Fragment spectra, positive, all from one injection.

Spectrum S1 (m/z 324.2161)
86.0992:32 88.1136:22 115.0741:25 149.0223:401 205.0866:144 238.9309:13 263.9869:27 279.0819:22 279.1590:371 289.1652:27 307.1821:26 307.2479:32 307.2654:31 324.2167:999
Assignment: Tentative composition C18H30NO4+. The call may need more than this one scan. Estimated probability 0.73. tR 9.5 min.
Assigned peaks: 115.0741 = C6H11O2+; 149.0223 = C8H5O3+; 279.1590 = C16H23O4+ loss of C2H7N; 324.2167 = precursor
Chance of each structure for C18H26O4 [M+NH4]+: 24% Dipentyl phthalate, CCCCCOC(=O)c1ccccc1C(=O)OCCCCC; 76% none of these

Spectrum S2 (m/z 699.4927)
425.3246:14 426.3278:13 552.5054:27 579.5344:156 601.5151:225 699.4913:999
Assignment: Likely the lipid PA 34:0 (C37H73O8P, [M+Na]+). Estimated probability 0.87. tR 8.0 min.
Assigned peaks: 579.5344 = C35H72NaO4+; 601.5151 = C37H70NaO4+ loss of H3PO4; 699.4913 = precursor

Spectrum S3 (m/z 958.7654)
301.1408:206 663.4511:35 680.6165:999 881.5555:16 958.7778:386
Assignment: Tentative composition C56H105NNaO9+. This ion alone may not settle the call. Estimated probability 0.72. tR 9.3 min.

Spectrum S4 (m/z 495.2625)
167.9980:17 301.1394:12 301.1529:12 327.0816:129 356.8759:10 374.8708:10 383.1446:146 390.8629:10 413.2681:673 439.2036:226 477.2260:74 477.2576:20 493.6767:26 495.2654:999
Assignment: Tentative composition C30H40O4P+. Possibly formed in the source. tR 7.6 min.

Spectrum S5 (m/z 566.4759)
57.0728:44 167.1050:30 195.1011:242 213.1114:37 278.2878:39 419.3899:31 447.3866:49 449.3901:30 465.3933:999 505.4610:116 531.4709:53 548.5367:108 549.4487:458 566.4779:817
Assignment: Losses from the precursor: NH3 to 549.4487. Formula candidates: C34H64NO5+ (69% of fragment height). If right, neutral C34H60O5, [M+NH4]+. Under C34H64NO5+: assigned ions: 549.4487 C34H61O5+, 505.4610 C33H61O3+, 465.3933 C29H53O4+, 195.1011 C11H15O3+. tR 7.3 min.

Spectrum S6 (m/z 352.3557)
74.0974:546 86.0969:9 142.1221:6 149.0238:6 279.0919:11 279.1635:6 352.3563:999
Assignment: Fragments with one fitting formula: 74.0974 C4H12N+. Formula candidates: C23H46NO+ (78% of fragment height). If right, neutral C23H45NO, [M+H]+. tR 10.8 min.

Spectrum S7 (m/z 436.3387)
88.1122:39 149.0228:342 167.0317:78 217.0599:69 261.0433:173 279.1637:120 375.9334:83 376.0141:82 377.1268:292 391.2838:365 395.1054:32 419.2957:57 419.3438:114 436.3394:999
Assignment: Fragments with one fitting formula: 88.1122 C5H14N+. tR 9.5 min.

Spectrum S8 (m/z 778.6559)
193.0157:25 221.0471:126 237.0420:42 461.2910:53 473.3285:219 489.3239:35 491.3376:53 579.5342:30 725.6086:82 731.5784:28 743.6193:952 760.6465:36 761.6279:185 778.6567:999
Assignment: Losses from the precursor: NH3 to 761.6279, H2O + NH3 to 743.6193. tR 9.1 min.

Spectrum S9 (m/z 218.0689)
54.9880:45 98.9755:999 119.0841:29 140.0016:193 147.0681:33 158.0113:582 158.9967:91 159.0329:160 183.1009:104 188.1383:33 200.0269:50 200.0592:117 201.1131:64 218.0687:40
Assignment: Probably not a sample metabolite as such: calcium adduct ion, CaC5H17NO4Na+. Estimated probability 0.55. tR 9.6 min.

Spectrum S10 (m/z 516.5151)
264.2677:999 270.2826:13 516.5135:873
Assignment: A weak lead: Cer 35:1;O2, C35H69NO3, [M+H-2H2O]+. This ion alone may not settle the call. Estimated probability 0.57. tR 7.1 min.
Assigned peaks: 264.2677 = C18H34N+; 516.5135 = precursor

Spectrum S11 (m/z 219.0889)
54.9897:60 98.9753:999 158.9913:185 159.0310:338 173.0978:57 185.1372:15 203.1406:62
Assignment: Likely metal adduct ion. Estimated probability 0.71. tR 7.8 min.

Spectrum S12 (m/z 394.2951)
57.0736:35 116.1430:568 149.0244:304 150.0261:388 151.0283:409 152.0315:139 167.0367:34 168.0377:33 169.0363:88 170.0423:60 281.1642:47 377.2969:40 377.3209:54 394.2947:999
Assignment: Fragments with one fitting formula: 116.1430 C7H18N+. tR 9.0 min.

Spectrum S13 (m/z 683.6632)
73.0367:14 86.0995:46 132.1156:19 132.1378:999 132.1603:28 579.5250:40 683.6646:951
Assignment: Fragments with one fitting formula: 132.1378 C7H18NO+. Formula candidates: C42H87N2O4+ (54% of fragment height). tR 7.1 min.

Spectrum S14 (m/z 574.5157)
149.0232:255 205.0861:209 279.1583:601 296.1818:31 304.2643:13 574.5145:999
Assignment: Ion formula C35H69NNaO3+; adduct and structure open. This ion alone may not settle the call. tR 7.8 min.

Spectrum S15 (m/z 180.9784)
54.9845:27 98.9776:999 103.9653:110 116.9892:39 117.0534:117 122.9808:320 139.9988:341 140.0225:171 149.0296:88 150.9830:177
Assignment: Likely inorganic or metal-containing ion. Estimated probability 0.80. tR 11.0 min.

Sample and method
Source: Homo sapiens
Study design: Plasma from bariatric weight loss clinic patients with different glycemic status (normoglycemic, pre-diabetic, diabetic) and with or without neuropathy was profiled by untargeted metabolomics. The design allows comparing glycemic groups and neuropathy status.
Run type: standard
Method: reversed-phase LC-MS positive mode QTOF
Material: lipid standards
Project: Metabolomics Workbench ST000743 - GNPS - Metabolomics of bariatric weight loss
